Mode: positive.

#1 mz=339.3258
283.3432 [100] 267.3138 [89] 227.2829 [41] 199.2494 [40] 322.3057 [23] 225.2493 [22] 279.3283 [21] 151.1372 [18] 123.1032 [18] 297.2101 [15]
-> Tentative composition C22H43O2+. A better scan would help confirm this. Some main peaks are unassigned, so the spectrum may be mixed. Retention 34.6 min.

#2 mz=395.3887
109.1013 [100][C8H13+] 123.1170 [88][C9H15+] 97.1013 [80][C7H13+] 111.1170 [77][C8H15+] 339.2323 [77] 151.1481 [75][C11H19+] 95.0857 [58][C7H11+] 137.1325 [52][C10H17+] 283.1690 [31] 125.1325 [26][C9H17+]
-> Likely formula C26H50O2 ([M+H]+, ion C26H51O2+). Retention 34.6 min.

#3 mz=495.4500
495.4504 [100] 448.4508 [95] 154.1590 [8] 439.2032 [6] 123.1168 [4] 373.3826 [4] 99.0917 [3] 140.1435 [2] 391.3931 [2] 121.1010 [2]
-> Small ions: 154.1590 C10H20N+. Ranked ion formulas (unconfirmed): C30H59N2O3+, score 0.45. Retention 35.1 min.

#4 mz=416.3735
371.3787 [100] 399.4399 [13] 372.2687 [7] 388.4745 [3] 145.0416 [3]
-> Tentative composition C24H50NO4+. A better scan would help confirm this. Retention 35.0 min.

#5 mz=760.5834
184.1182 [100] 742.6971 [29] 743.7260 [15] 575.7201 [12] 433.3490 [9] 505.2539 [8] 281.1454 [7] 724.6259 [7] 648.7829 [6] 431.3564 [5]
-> Tentative composition C42H83NO8P+. A better scan would help confirm this. Some main peaks are unassigned, so the spectrum may be mixed. Retention 35.1 min.

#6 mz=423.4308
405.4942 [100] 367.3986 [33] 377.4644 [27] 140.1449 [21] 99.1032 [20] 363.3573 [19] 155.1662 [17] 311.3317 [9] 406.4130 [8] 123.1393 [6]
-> Tentative composition C27H55N2O+. A better scan would help confirm this. Some main peaks are unassigned, so the spectrum may be mixed. Retention 35.3 min.

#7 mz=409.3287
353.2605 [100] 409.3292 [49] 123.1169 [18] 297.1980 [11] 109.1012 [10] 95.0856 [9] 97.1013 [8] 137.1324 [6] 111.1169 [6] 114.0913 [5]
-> Small ions: 137.1324 C10H17+, 123.1169 C9H15+, 111.1169 C8H15+, 109.1012 C8H13+, 97.1013 C7H13+, 95.0856 C7H11+. Retention 34.7 min.

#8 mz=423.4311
423.4310 [100][precursor] 99.0918 [98][C5H11N2+] 140.1435 [72][C9H18N+] 123.1169 [19][C9H15+] 155.1542 [13][C9H19N2+] 98.0966 [8][C6H12N+] 350.3418 [7][C23H44NO+ loss of C4H11N] 405.3725 [7] 377.3779 [5][C26H49O+ loss of CH6N2] 112.0758 [4][C6H10NO+]
-> [M+H]+ of C27H54N2O; a weak lead is N-(2,2,6,6-tetramethylpiperidin-4-yl)octadecanamide, CCCCCCCCCCCCCCCCCC(=O)NC1CC(C)(C)NC(C)(C)C1 or something close to it. Retention 34.2 min.
Candidates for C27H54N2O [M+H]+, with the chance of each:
N-(2,2,6,6-tetramethylpiperidin-4-yl)octadecanamide, CCCCCCCCCCCCCCCCCC(=O)NC1CC(C)(C)NC(C)(C)C1: 0.65
something else: 0.35

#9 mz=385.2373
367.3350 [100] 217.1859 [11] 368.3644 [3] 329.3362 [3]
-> The ion is C24H33O4+. A better scan would help confirm this. Some main peaks are unassigned, so the spectrum may be mixed. Retention 34.4 min.

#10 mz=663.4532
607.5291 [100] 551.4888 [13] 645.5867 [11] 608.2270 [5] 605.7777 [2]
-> The ion is C42H64O4P+. A better scan would help confirm this. Some main peaks are unassigned, so the spectrum may be mixed. Retention 35.2 min.

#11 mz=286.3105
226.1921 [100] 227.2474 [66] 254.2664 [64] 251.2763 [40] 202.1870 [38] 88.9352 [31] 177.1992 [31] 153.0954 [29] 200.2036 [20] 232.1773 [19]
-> Tentative composition C18H40NO+. A better scan would help confirm this. Some main peaks are unassigned, so the spectrum may be mixed. Retention 34.8 min.

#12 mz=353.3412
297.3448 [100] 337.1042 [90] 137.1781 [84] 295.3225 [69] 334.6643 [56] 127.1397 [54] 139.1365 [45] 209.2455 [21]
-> The ion is C23H45O2+. A better scan would help confirm this. Some main peaks are unassigned, so the spectrum may be mixed. Retention 34.8 min.

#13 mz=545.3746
489.3131 [100][C29H46O4P+ loss of C4H8] 433.2503 [57][C25H38O4P+] 545.3757 [46][precursor] 527.3647 [25][C33H52O3P+ loss of H2O] 471.3023 [24][C29H44O3P+ loss of C4H10O] 415.2400 [15][C25H36O3P+] 283.1458 [8][C15H24O3P+]
-> Tentative composition C33H54O4P+. Retention 34.9 min.

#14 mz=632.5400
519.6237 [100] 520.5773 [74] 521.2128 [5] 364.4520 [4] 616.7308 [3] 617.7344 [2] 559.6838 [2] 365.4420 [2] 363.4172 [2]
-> Reads as inorganic or metal-containing ion. Retention 34.8 min.

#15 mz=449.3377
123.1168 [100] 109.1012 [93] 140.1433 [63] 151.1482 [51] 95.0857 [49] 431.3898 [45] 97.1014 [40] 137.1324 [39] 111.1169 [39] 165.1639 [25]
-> Small ions: 165.1639 C12H21+, 151.1482 C11H19+, 140.1433 C9H18N+, 137.1324 C10H17+, 123.1168 C9H15+, 111.1169 C8H15+, 109.1012 C8H13+, 97.1014 C7H13+, 95.0857 C7H11+. Ranked ion formulas (unconfirmed): C26H45N2O4+, score 0.33. Retention 34.8 min.

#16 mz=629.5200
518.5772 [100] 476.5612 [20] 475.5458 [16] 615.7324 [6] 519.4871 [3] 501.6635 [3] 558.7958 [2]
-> Reads as inorganic or metal-containing ion. Retention 34.5 min.

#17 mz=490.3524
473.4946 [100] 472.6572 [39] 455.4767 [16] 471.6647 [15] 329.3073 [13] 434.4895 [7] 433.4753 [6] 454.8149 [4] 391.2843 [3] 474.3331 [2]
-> Tentative composition C29H48NO5+. A better scan would help confirm this. Some main peaks are unassigned, so the spectrum may be mixed. Retention 35.1 min.

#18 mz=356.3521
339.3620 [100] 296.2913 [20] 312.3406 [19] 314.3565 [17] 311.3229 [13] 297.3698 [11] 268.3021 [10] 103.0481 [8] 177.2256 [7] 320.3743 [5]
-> Tentative composition C22H46NO2+. Some main peaks are unassigned, so the spectrum may be mixed. Retention 35.1 min.

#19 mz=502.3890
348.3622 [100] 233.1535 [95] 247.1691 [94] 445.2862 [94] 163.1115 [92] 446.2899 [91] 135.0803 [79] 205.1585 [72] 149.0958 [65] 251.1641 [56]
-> Ranked ion formulas (unconfirmed): C31H52NO4+, score 0.26. Retention 35.2 min.

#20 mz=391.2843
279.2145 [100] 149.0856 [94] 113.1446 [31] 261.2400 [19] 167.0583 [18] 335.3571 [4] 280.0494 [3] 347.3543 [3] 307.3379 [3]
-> Tentative composition C24H39O4+. Some main peaks are unassigned, so the spectrum may be mixed. Retention 34.6 min.

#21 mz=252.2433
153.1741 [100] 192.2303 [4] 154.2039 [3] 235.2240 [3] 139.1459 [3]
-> The ion is C15H30N3+. A better scan would help confirm this. Some main peaks are unassigned, so the spectrum may be mixed. Retention 34.6 min.

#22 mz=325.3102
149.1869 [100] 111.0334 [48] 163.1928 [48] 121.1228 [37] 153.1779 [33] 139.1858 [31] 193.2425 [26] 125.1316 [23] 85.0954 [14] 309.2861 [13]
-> The ion is C21H41O2+. A better scan would help confirm this. Some main peaks are unassigned, so the spectrum may be mixed. Retention 35.4 min.

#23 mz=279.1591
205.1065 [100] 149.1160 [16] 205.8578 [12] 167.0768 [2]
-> Tentative composition C16H23O4+. Some main peaks are unassigned, so the spectrum may be mixed. Retention 35.4 min.

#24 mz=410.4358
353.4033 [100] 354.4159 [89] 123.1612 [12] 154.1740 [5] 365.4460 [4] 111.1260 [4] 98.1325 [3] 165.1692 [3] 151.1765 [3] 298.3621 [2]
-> Tentative composition C27H56NO+. Retention 34.5 min.

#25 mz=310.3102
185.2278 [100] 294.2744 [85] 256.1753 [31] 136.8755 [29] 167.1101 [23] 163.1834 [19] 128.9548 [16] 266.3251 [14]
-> Tentative composition C20H40NO+. Some main peaks are unassigned, so the spectrum may be mixed. Retention 34.6 min.

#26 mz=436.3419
391.3182 [100][C25H43O3+ loss of CH3NO] 418.4834 [27] 378.4507 [8] 419.4096 [5] 392.4640 [2] 389.6824 [2]
-> Tentatively Maxacalcitol, C=C1C(=CC=C2CCCC3(C)C2CCC3C(C)OCCC(C)(C)O)CC(O)CC1O (C26H42O4, [M+NH4]+). Retention 34.8 min.
Candidates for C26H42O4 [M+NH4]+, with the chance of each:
Maxacalcitol, C=C1C(=CC=C2CCCC3(C)C2CCC3C(C)OCCC(C)(C)O)CC(O)CC1O: 0.53
CC(=O)OC1CCC2(C)C(CCC3C2CCC2(C)C(C(C)CCC(=O)O)CCC32)C1: 0.04
something else: 0.43

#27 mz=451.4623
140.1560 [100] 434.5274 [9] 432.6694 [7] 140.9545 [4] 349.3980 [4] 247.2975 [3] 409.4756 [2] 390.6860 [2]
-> Ranked ion formulas (unconfirmed): C29H59N2O+, score 0.12. Retention 35.3 min.

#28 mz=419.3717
363.2443 [100] 131.0702 [69][C6H11O3+] 149.0807 [57][C6H13O4+] 133.0858 [37] 167.0912 [30][C6H15O5+] 123.1168 [29][C9H15+] 115.0753 [29][C6H11O2+] 109.1012 [23][C8H13+] 101.0598 [20][C5H9O2+] 93.0547 [19][C3H9O3+]
-> Likely formula C24H50O5 ([M+H]+, ion C24H51O5+). Retention 34.7 min.
Candidates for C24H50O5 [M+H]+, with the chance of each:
CC(C)CCCCCCCCCCCCCCCOCC(O)COCC(O)CO: 0.19
3-(2-hydroxy-3-octadecoxypropoxy)propane-1,2-diol, CCCCCCCCCCCCCCCCCCOCC(O)COCC(O)CO: 0.09
something else: 0.72

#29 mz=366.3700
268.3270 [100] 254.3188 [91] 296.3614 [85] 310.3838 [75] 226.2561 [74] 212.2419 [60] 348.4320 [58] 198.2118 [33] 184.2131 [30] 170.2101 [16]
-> The ion is C24H48NO+. A better scan would help confirm this. Some main peaks are unassigned, so the spectrum may be mixed. Retention 35.3 min.

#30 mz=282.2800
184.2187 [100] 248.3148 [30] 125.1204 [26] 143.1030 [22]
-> Tentative composition C18H36NO+. Retention 34.4 min.
Candidates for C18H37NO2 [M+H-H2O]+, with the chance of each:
Palmitoylethanolamide, CCCCCCCCCCCCCCCC(=O)NCCO: 0.30
something else: 0.70

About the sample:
Organism: Homo sapiens
Instrument: LTQ Orbitrap Velos
Treatment: icMERS-CoV infection
Method: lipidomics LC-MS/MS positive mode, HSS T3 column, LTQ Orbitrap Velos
Time: 24 h
Material: primary human airway epithelial cells
Title: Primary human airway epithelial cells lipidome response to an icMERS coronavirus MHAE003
